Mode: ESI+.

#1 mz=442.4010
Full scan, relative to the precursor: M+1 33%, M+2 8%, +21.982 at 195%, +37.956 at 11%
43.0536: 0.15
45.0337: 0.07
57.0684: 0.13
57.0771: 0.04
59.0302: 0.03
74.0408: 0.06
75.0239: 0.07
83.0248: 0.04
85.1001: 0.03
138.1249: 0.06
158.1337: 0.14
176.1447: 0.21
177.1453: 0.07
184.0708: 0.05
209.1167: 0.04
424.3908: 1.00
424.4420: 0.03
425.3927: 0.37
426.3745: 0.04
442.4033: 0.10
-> Losses from the precursor: H2O to 424.3908. By mass alone: 57.0684 C4H9+, 45.0337 C2H5O+, 43.0536 C3H7+. No confident formula. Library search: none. Retention 17.8 min. CE 20.

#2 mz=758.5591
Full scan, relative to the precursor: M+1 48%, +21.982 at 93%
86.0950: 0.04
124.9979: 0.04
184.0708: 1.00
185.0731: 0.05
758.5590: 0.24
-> Probably PC 34:2, C42H80NO8P, as [M+H]+. This scan alone may not settle the call. Confidence 0.88. Retention 17.8 min. CE 20.
Assigned peaks: m/z 86.0950 C5H12N+ | m/z 124.9979 C2H6O4P+ | m/z 184.0708 C5H15NO4P+ | m/z 758.5590 C42H81NO8P+ (precursor)

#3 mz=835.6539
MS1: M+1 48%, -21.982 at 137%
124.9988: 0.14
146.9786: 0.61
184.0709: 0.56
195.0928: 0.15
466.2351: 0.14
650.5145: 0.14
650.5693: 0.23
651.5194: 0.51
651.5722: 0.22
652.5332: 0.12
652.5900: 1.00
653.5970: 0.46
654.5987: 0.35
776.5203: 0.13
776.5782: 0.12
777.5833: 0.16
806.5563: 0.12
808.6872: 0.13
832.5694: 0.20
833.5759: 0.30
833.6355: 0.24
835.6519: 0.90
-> Ion formula probably C47H93N2NaO6P+. This scan alone may not settle the call. Confidence 0.72. Retention 17.8 min. CE 20.
Assigned peaks: m/z 777.5833 C43H83N2NaO6P+ loss of C4H10

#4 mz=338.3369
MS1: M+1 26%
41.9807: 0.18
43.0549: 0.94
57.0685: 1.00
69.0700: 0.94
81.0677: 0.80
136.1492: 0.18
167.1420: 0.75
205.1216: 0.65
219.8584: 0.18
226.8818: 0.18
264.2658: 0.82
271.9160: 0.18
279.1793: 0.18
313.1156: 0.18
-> Ion formula probably C22H44NO+. This scan alone may not settle the call. Confidence 0.78. Retention 17.8 min. CE 20.
Assigned peaks: m/z 43.0549 C3H7+ | m/z 57.0685 C4H9+ | m/z 69.0700 C5H9+ | m/z 81.0677 C6H9+ | m/z 167.1420 C11H19O+ | m/z 264.2658 C18H34N+ loss of C4H10O

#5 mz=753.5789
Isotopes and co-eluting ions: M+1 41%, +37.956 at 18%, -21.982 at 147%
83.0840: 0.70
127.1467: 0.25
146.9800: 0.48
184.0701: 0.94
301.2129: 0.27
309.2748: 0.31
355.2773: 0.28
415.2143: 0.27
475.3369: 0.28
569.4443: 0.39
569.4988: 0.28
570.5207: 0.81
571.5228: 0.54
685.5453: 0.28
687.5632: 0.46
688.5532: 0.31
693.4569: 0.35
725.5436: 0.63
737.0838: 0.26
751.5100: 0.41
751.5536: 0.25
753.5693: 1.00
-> Losses from the precursor: C2H4 to 725.5436. By mass alone: 127.1467 C9H19+, 83.0840 C6H11+. No confident formula. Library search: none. Retention 17.8 min. CE 20.

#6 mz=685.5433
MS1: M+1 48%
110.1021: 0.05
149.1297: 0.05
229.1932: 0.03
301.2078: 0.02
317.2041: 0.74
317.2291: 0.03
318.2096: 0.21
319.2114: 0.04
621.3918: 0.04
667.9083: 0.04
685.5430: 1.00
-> Ion C45H74NaO3+, likely [M+Na]+ of C45H74O3; structure open. Class: Steroids and steroid derivatives. Confidence 0.80. Retention 17.8 min. CE 20.
Assigned peaks: m/z 317.2041 C18H30NaO3+ | m/z 685.5430 C45H74NaO3+ (precursor)

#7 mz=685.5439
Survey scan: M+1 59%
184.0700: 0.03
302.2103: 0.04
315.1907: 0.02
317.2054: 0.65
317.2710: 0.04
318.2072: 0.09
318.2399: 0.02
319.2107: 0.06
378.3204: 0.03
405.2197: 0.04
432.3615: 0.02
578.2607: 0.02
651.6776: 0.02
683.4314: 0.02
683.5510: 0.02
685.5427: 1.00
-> Ion C45H74NaO3+, likely [M+Na]+ of C45H74O3; structure open. Class: Steroids and steroid derivatives. Confidence 0.77. Retention 17.8 min. CE 20.
Assigned peaks: m/z 317.2054 C18H30NaO3+ | m/z 685.5427 C45H74NaO3+ (precursor)

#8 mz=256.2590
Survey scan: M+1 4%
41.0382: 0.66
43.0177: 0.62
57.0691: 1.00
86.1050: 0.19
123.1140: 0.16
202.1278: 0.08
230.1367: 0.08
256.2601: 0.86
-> Ion formula probably C16H34NO+. This scan alone may not settle the call. Confidence 0.79. Retention 17.8 min. CE 20.
Assigned peaks: m/z 41.0382 C3H5+ | m/z 43.0177 C2H3O+ | m/z 57.0691 C4H9+ | m/z 256.2601 C16H34NO+ (precursor)

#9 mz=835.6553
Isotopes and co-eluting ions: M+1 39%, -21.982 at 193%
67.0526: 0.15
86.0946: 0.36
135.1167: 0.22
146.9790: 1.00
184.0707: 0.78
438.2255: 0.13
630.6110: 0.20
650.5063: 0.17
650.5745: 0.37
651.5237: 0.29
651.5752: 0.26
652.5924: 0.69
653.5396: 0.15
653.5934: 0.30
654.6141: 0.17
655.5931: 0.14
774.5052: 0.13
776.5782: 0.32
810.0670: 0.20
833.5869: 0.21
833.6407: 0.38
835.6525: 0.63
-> Ion formula probably C47H93N2NaO6P+. This scan alone may not settle the call. Confidence 0.70. Retention 17.8 min. CE 20.
Assigned peaks: m/z 86.0946 C5H12N+ | m/z 135.1167 C10H15+ | m/z 835.6525 C47H93N2NaO6P+ (precursor)

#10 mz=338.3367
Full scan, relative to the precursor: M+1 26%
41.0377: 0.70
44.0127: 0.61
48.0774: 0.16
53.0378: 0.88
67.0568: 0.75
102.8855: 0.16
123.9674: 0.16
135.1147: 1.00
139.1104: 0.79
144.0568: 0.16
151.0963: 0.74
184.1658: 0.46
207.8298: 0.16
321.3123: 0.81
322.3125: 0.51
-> Ion formula probably C22H44NO+. This scan alone may not settle the call. Confidence 0.89. Retention 17.8 min. CE 20.
Assigned peaks: m/z 41.0377 C3H5+ | m/z 44.0127 CH2NO+ | m/z 53.0378 C4H5+ | m/z 135.1147 C10H15+ | m/z 139.1104 C9H15O+ | m/z 321.3123 C22H41O+ loss of NH3 | m/z 322.3125 C21H40NO+ loss of CH4

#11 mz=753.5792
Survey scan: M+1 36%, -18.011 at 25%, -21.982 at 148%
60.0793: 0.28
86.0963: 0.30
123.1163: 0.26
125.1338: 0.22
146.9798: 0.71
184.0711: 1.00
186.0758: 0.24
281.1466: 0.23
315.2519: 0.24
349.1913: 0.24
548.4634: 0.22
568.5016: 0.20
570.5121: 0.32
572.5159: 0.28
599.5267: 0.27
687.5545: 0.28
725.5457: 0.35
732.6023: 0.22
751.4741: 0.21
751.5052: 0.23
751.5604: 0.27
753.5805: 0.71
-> Ion formula probably C41H83N2NaO6P+. This ion alone may not settle the call. Confidence 0.59. Retention 17.8 min. CE 20.
Assigned peaks: m/z 60.0793 C3H10N+ | m/z 86.0963 C5H12N+ | m/z 123.1163 C9H15+ | m/z 725.5457 C39H79N2NaO6P+ loss of C2H4 | m/z 753.5805 C41H83N2NaO6P+ (precursor)

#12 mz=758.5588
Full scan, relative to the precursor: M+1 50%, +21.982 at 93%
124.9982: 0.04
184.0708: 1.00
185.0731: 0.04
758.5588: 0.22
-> Probably PC 34:2, C42H80NO8P, as [M+H]+. This scan alone may not settle the call. Confidence 0.88. Retention 17.8 min. CE 20.
Assigned peaks: m/z 184.0708 C5H15NO4P+ | m/z 758.5588 C42H81NO8P+ (precursor)

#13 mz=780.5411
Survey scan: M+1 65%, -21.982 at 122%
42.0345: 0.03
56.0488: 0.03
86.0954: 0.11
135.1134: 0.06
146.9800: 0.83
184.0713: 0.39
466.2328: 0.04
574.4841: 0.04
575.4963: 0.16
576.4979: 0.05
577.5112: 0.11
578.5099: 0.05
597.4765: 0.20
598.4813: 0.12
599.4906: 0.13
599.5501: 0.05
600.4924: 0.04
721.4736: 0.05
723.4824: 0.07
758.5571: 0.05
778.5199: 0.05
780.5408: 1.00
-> Tentatively the lipid PC 34:2 (C42H80NO8P, [M+Na]+). Confidence 0.64. Retention 17.9 min. CE 20.
Assigned peaks: m/z 42.0345 C2H4N+ | m/z 56.0488 C3H6N+ | m/z 86.0954 C5H12N+ | m/z 146.9800 C2H5NaO4P+ | m/z 466.2328 C22H38NNaO6P+ | m/z 599.5501 C37H76O3P+ | m/z 721.4736 C39H71NaO8P+ loss of C3H9N | m/z 723.4824 C39H73NaO8P+ loss of C3H7N | m/z 780.5408 C42H80NNaO8P+ (precursor)

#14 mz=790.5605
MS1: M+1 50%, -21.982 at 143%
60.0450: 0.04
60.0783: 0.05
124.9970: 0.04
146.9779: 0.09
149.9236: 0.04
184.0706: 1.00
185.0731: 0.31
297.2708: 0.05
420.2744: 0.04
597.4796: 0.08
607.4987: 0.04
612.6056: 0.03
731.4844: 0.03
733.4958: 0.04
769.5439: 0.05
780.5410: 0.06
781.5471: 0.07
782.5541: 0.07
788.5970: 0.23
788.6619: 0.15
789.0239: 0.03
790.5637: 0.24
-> Ion formula probably C44H82NNaO7P+. This ion alone may not settle the call. Confidence 0.52. Retention 17.8 min. CE 20.

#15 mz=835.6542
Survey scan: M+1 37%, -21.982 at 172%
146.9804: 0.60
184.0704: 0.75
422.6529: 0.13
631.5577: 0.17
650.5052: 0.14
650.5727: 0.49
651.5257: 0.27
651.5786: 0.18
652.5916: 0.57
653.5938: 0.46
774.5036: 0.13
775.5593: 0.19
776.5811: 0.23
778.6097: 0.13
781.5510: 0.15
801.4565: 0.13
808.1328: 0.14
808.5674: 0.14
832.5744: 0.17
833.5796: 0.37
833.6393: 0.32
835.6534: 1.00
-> Ion formula probably C47H93N2NaO6P+. This scan alone may not settle the call. Retention 17.8 min. CE 20.

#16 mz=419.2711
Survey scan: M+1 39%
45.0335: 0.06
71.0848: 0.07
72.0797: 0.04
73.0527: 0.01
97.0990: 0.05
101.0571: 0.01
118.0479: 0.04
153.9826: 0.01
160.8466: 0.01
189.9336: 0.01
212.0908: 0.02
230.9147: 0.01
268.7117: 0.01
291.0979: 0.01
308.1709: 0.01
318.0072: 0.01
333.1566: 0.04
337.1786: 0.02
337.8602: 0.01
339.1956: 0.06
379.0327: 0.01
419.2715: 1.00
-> By mass alone: 118.0479 C4H8NO3+, 97.0990 C7H13+, 72.0797 C4H10N+, 71.0848 C5H11+, 45.0335 C2H5O+. No confident formula. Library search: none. Retention 17.8 min. CE 20.

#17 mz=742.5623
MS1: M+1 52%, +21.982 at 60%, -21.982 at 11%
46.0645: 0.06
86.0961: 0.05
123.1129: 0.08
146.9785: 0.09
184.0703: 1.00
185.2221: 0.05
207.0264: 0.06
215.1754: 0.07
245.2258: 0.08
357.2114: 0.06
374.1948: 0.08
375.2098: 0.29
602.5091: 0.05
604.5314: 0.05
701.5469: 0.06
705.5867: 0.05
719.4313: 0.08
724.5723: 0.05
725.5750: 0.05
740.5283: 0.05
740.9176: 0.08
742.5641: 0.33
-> Tentatively the lipid PC O-34:3 (C42H80NO7P, [M+H]+). This scan alone may not settle the call. Confidence 0.70. Retention 17.8 min. CE 20.
Assigned peaks: m/z 46.0645 C2H8N+ | m/z 86.0961 C5H12N+ | m/z 184.0703 C5H15NO4P+ | m/z 245.2258 C18H29+ | m/z 602.5091 C38H68NO4+ | m/z 701.5469 C40H78O7P+ loss of C2H3N | m/z 742.5641 C42H81NO7P+ (precursor)

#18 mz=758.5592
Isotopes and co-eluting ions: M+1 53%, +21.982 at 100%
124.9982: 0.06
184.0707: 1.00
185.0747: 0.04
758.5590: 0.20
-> Probably PC 34:2, C42H80NO8P, as [M+H]+. This scan alone may not settle the call. Confidence 0.80. Retention 17.8 min. CE 20.
Assigned peaks: m/z 124.9982 C2H6O4P+ | m/z 184.0707 C5H15NO4P+ | m/z 758.5590 C42H81NO8P+ (precursor)

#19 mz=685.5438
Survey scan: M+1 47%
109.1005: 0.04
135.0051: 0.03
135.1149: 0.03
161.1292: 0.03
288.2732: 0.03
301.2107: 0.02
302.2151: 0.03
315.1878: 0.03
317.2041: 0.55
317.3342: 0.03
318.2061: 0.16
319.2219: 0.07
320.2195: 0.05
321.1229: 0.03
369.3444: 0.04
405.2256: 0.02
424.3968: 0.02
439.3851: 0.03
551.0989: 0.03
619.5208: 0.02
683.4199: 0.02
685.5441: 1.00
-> Ion C45H74NaO3+, likely [M+Na]+ of C45H74O3; structure open. Class: Steroids and steroid derivatives. This scan alone may not settle the call. Confidence 0.76. Retention 17.8 min. CE 20.
Assigned peaks: m/z 109.1005 C8H13+ | m/z 315.1878 C18H28NaO3+ | m/z 317.2041 C18H30NaO3+ | m/z 439.3851 C29H52NaO+ | m/z 685.5441 C45H74NaO3+ (precursor)

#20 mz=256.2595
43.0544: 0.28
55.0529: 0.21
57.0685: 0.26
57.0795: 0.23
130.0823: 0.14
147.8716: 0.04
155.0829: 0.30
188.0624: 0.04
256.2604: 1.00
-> Ion formula probably C16H34NO+. This scan alone may not settle the call. Confidence 0.88. Retention 17.8 min. CE 20.
Assigned peaks: m/z 43.0544 C3H7+ | m/z 55.0529 C4H7+ | m/z 57.0685 C4H9+ | m/z 256.2604 C16H34NO+ (precursor)

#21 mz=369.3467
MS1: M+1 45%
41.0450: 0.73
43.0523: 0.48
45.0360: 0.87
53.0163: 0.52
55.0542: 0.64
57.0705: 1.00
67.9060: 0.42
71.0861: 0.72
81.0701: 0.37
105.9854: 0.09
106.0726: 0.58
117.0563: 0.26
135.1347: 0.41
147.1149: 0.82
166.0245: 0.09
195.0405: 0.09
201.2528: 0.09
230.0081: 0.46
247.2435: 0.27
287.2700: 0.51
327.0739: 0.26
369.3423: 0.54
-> By mass alone: 81.0701 C6H9+, 71.0861 C5H11+, 57.0705 C4H9+, 55.0542 C4H7+, 43.0523 C3H7+. No confident formula. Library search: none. Retention 17.8 min. CE 20.

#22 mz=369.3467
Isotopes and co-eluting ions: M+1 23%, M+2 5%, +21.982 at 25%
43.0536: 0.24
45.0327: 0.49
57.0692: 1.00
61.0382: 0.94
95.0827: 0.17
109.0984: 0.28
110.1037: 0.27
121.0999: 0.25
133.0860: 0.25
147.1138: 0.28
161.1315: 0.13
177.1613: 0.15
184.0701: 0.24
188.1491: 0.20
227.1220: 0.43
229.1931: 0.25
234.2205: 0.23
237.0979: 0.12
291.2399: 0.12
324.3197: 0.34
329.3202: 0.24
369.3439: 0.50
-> Ion formula probably C27H45+. May be an in-source fragment. Some main peaks are unassigned, so the spectrum may be mixed. Retention 17.8 min. CE 20.

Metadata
Species: Homo sapiens
Instrument: Bruker TIMS tof MS
Sample: material: urine; extract: FASP filtrate; sample source: Urine; factor: Metabolite peak Area; chromatography: Reversed phase; Bruker Intensity Solo 1.8 C18-2 (2.1 × 100 mm 1.8 μm 90 Å)
Study: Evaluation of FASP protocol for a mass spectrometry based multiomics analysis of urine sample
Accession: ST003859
